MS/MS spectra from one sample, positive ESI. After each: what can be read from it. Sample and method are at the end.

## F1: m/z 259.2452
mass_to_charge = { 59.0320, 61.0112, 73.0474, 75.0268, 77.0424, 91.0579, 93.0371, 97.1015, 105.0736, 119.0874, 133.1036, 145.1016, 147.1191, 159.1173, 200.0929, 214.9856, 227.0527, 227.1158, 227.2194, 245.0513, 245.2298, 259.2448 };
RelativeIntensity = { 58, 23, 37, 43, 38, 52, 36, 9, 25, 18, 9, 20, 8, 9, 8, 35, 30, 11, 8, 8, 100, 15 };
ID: No confident formula. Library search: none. RT 509 s. Energy setting: 40.

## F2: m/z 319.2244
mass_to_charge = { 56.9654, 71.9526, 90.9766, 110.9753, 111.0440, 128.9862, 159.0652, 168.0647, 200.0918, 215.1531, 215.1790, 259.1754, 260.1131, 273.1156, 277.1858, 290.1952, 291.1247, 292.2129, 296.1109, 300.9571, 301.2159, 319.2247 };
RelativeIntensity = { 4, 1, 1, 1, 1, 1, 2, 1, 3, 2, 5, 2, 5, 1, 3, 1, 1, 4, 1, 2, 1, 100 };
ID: The ion is C18H32NaO3+. May be an in-source fragment. RT 509 s. Energy setting: 40.

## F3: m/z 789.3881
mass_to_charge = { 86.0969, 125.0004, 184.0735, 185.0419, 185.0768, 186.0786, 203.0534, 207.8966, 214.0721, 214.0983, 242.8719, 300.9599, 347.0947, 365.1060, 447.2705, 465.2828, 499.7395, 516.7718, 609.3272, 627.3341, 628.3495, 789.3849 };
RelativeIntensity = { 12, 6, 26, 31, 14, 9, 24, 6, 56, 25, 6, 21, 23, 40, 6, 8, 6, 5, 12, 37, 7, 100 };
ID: Losses from the precursor: C6H12O6 to 609.3272, C12H20O10 to 465.2828. Small ions: 86.0969 C5H12N+. No confident formula. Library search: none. RT 510 s. Energy setting: 40.

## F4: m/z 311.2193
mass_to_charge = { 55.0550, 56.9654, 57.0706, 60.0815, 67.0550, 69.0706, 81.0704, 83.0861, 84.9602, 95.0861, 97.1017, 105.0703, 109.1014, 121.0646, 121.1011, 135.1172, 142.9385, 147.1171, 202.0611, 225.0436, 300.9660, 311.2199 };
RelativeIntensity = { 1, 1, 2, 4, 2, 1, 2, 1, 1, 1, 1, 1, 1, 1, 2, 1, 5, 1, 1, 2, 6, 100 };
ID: Ion C16H32NaO4+, likely [M+Na]+ of C16H32O4; structure open. RT 510 s. Energy setting: 40.

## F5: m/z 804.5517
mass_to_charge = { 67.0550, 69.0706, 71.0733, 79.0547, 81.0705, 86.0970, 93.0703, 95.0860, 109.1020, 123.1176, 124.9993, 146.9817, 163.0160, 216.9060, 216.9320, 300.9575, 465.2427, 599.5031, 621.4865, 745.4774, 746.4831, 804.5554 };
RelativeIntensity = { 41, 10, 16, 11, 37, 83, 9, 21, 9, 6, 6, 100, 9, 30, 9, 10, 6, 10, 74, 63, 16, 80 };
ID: Tentatively the lipid PC 36:4 (C44H80NO8P, [M+Na]+). Estimated probability 0.58. RT 508 s. Energy setting: 40.
Annotated peaks: 804.5554 = C44H80NNaO8P+ precursor; 745.4774 = C41H71NaO8P+ (loss of C3H9N); 465.2427 = C25H38O6P+; 146.9817 = C2H5NaO4P+; 123.1176 = C9H15+; 109.1020 = C8H13+; 95.0860 = C7H11+; 93.0703 = C7H9+; 86.0970 = C5H12N+; 81.0705 = C6H9+; 79.0547 = C6H7+; 69.0706 = C5H9+; 67.0550 = C5H7+

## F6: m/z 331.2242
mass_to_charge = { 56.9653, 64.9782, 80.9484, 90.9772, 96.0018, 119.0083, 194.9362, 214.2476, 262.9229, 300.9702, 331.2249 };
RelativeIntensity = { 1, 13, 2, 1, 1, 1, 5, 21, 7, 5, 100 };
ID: The ion is C19H32NaO3+. This ion alone may not settle the call. RT 508 s. Energy setting: 40.

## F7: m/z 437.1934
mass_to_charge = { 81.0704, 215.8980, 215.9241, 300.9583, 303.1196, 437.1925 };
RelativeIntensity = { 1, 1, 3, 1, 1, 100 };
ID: Tentative composition C24H30NaO6+. RT 510 s. Energy setting: 40.

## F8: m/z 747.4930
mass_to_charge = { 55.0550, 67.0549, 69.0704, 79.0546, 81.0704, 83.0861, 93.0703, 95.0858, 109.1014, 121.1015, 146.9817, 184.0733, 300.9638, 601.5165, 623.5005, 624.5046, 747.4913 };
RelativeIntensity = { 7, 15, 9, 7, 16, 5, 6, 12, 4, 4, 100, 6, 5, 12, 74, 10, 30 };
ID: Small ions: 95.0858 C7H11+, 93.0703 C7H9+, 81.0704 C6H9+, 79.0546 C6H7+, 69.0704 C5H9+, 67.0549 C5H7+, 55.0550 C4H7+. Formula candidates: C41H73NaO8P+, score 0.47. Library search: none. RT 507 s. Energy setting: 40.

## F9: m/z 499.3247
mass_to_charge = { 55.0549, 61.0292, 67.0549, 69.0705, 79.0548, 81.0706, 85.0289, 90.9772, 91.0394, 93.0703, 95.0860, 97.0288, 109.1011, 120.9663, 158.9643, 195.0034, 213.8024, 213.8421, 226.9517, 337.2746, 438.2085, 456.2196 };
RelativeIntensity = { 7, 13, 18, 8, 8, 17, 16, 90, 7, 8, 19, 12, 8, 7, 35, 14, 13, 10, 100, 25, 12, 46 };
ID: Small ions: 109.1011 C8H13+, 97.0288 C5H5O2+, 95.0860 C7H11+, 93.0703 C7H9+, 91.0394 C3H7O3+, 85.0289 C4H5O2+, 81.0706 C6H9+, 79.0548 C6H7+, 69.0705 C5H9+, 67.0549 C5H7+, 61.0292 C2H5O2+, 55.0549 C4H7+. No confident formula. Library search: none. The spectrum may be mixed. RT 510 s. Energy setting: 40.

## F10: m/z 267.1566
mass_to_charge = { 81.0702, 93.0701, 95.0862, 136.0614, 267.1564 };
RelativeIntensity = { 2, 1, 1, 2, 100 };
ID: Ion C13H24NaO4+, likely [M+Na]+ of C13H24O4; structure open. This scan alone may not settle the call. Estimated probability 0.74. RT 508 s. Energy setting: 40.
Candidates for C13H24O4 [M+Na]+, with the chance of each: Brassylic acid, O=C(O)CCCCCCCCCCCC(=O)O (18%); 12-methoxy-12-oxododecanoic acid, COC(=O)CCCCCCCCCCC(=O)O (4%); other (78%)
Annotated peaks: 267.1564 = C13H24NaO4+ precursor; 95.0862 = C7H11+ (loss of C6H13NaO4); 93.0701 = C7H9+ (loss of C6H15NaO4); 81.0702 = C6H9+ (loss of C7H15NaO4)

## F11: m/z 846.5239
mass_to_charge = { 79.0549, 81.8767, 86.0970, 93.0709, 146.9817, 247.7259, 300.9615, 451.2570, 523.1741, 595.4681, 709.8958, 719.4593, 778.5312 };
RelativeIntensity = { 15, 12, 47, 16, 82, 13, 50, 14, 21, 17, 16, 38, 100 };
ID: Small ions: 86.0970 C5H12N+, 79.0549 C6H7+. Possible markers: 86.0970 (leucine or isoleucine immonium). No confident formula. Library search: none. RT 508 s. Energy setting: 40.

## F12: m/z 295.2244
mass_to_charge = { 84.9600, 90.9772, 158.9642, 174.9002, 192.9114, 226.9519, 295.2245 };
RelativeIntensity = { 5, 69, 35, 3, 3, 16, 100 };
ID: The ion is C16H32NaO3+. May be an in-source fragment. Some main peaks are unassigned, so the spectrum may be mixed. RT 509 s. Energy setting: 40.

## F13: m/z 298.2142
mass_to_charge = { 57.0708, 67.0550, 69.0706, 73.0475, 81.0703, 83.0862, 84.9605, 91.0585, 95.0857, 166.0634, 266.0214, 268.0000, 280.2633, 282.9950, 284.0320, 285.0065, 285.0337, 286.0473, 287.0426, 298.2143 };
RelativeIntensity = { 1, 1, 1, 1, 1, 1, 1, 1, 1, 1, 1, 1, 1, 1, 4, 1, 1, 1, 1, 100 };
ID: Tentative composition C18H29NNaO+. This ion alone may not settle the call. RT 511 s. Energy setting: 40.

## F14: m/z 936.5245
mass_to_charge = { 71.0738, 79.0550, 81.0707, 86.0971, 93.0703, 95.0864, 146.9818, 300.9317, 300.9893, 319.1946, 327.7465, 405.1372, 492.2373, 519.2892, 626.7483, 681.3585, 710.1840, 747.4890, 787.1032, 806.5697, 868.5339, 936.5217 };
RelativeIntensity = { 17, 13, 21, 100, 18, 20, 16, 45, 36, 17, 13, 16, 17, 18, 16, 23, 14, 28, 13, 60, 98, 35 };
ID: Small ions: 95.0864 C7H11+, 93.0703 C7H9+, 86.0971 C5H12N+, 81.0707 C6H9+, 79.0550 C6H7+. Possible markers: 86.0971 (leucine or isoleucine immonium). No confident formula. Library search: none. RT 510 s. Energy setting: 40.

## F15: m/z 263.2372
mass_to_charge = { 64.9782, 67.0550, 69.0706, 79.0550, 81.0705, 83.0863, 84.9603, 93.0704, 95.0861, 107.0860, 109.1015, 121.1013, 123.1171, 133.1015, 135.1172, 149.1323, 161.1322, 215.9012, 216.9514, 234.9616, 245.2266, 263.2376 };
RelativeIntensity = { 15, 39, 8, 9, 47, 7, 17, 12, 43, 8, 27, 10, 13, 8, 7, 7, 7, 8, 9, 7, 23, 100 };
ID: The ion is C18H31O+. Estimated probability 1.00. RT 510 s. Energy setting: 40.
Annotated peaks: 263.2376 = C18H31O+ precursor; 245.2266 = C18H29+ (loss of H2O); 161.1322 = C12H17+ (loss of C6H14O); 149.1323 = C11H17+ (loss of C7H14O); 135.1172 = C10H15+ (loss of C8H16O); 133.1015 = C10H13+ (loss of C8H18O); 123.1171 = C9H15+ (loss of C9H16O); 121.1013 = C9H13+ (loss of C9H18O); 109.1015 = C8H13+ (loss of C10H18O); 107.0860 = C8H11+ (loss of C10H20O); 95.0861 = C7H11+ (loss of C11H20O); 93.0704 = C7H9+ (loss of C11H22O); 83.0863 = C6H11+ (loss of C12H20O); 81.0705 = C6H9+ (loss of C12H22O); 79.0550 = C6H7+ (loss of C12H24O); 69.0706 = C5H9+ (loss of C13H22O); 67.0550 = C5H7+ (loss of C13H24O)

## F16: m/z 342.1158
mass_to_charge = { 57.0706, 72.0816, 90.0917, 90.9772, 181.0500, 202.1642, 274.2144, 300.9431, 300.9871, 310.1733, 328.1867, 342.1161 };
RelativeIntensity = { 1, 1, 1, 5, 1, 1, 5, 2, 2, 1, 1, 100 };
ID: Small ions: 90.0917 C4H12NO+, 72.0816 C4H10N+, 57.0706 C4H9+. No confident formula. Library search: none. RT 507 s. Energy setting: 40.

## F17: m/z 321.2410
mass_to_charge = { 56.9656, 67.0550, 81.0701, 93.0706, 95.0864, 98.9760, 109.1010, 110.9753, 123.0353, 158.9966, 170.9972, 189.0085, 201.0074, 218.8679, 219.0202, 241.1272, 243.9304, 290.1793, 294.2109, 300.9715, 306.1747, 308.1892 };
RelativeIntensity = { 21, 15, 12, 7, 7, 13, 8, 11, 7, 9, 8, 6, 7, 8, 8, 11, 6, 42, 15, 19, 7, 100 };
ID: Tentative composition C18H34NaO3+. The call may need more than this one scan. Some main peaks are unassigned, so the spectrum may be mixed. RT 507 s. Energy setting: 40.

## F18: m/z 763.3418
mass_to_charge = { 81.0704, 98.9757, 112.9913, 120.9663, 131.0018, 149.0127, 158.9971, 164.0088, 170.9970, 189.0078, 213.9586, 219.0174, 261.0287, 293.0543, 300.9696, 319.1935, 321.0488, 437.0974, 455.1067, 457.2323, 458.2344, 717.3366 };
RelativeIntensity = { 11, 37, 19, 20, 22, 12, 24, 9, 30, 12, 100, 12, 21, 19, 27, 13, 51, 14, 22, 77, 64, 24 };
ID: Losses from the precursor: CH2O2 to 717.3366. Small ions: 81.0704 C6H9+. No confident formula. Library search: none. RT 509 s. Energy setting: 40.

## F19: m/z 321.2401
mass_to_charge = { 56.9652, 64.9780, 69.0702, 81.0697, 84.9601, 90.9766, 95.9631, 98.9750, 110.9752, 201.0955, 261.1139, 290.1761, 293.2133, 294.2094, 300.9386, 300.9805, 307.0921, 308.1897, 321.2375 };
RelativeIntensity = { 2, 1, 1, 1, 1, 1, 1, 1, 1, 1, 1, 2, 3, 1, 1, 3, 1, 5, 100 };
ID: Small ions: 81.0697 C6H9+, 69.0702 C5H9+. No confident formula. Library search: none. RT 508 s. Energy setting: 40.

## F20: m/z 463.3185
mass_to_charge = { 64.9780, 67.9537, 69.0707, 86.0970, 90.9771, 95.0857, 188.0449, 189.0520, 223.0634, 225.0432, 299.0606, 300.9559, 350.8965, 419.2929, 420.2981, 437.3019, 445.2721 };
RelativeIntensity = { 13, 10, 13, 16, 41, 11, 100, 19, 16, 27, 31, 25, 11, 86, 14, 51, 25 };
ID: Likely siloxane background ion. This scan alone may not settle the call. Estimated probability 0.93. The spectrum may be mixed. RT 510 s. Energy setting: 40.

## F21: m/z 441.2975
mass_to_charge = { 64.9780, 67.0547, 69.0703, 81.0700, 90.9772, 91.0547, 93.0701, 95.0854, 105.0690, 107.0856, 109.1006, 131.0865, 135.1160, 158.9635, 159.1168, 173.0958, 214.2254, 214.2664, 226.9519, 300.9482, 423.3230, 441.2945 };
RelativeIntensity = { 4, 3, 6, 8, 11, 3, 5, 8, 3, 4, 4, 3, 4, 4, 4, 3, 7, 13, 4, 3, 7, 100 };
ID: Small ions: 159.1168 C12H15+, 131.0865 C10H11+, 107.0856 C8H11+, 95.0854 C7H11+, 93.0701 C7H9+, 91.0547 C7H7+, 81.0700 C6H9+, 69.0703 C5H9+, 67.0547 C5H7+. Possible markers: 91.0547 (benzyl or tropylium). No confident formula. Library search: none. RT 509 s. Energy setting: 40.

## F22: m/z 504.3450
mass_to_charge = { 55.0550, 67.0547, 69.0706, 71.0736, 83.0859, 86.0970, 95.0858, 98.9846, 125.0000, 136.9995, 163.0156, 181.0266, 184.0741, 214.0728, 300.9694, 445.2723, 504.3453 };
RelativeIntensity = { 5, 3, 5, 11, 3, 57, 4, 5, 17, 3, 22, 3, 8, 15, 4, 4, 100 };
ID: Tentative composition C26H51NO6P+. Class: Glycerophospholipids. Estimated probability 0.84. RT 508 s. Energy setting: 40.
Annotated peaks: 504.3453 = C26H51NO6P+ precursor; 445.2723 = C23H42O6P+ (loss of C3H9N); 184.0741 = C5H15NO4P+; 181.0266 = C5H10O5P+; 163.0156 = C5H8O4P+; 136.9995 = C3H6O4P+; 125.0000 = C2H6O4P+; 98.9846 = H4O4P+; 95.0858 = C7H11+; 86.0970 = C5H12N+; 83.0859 = C6H11+; 69.0706 = C5H9+; 67.0547 = C5H7+; 55.0550 = C4H7+

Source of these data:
Organism: Triticum aestivum
Acquired on: Thermo Q Exactive HF-X Orbitrap
Extract: 80% methanol
Method: positive polarity, C18
Material: grain
Strain: Zhengmai 7698
Run details: sample source: wheat grains; cultivar: ZM7698
Data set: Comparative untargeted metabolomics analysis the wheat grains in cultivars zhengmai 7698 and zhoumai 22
